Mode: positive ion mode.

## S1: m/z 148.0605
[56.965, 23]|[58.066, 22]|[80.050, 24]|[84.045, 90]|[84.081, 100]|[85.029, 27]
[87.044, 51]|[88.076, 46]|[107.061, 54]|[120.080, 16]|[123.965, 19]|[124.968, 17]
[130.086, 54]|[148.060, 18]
Ion C5H10NO4+, likely [M+H]+ of C5H9NO4; structure open. Elutes at 80.0 min.

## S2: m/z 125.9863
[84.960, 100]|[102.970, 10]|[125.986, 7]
Probably not a sample metabolite as such: calcium adduct ion, CaC3H4NO2+. (p = 0.65). Elutes at 80.0 min.

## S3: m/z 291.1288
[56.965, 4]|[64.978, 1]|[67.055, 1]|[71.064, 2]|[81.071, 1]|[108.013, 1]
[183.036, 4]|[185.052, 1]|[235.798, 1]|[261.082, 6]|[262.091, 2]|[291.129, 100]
[M]+ of C20H20P, probably Ethyltriphenylphosphonium, CC[P+](c1ccccc1)(c1ccccc1)c1ccccc1. Class: Benzene and substituted derivatives. (p = 0.86). Elutes at 80.1 min.
Structure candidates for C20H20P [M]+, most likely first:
- Ethyltriphenylphosphonium, CC[P+](c1ccccc1)(c1ccccc1)c1ccccc1: 0.86
- something else: 0.14
Fragment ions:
- 108.013 C6H5P+•
- 183.036 C12H8P+
- 185.052 C12H10P+
- 261.082 C18H14P+
- 262.091 C18H15P+•
- 291.129 precursor

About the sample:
Acquired on: Q Exactive Plus
Study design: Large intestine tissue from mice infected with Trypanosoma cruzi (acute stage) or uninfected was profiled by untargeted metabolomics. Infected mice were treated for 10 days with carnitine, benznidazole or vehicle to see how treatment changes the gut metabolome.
Run type: blank
Method: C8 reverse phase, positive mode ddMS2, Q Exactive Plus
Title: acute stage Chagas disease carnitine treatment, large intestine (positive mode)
